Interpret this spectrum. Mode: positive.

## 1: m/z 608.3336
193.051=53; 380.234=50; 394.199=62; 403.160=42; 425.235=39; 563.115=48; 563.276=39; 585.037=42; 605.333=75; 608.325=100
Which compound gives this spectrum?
Neutral losses: C2H7N to 563.276. No formula scored well. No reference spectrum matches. RT 213 s.

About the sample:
Source: Homo sapiens
Instrument: maXis
Preparation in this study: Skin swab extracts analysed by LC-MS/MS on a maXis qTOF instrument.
Material: skin swab extract
Project: skin swabs
Tags: skin swabs, lesions
Repository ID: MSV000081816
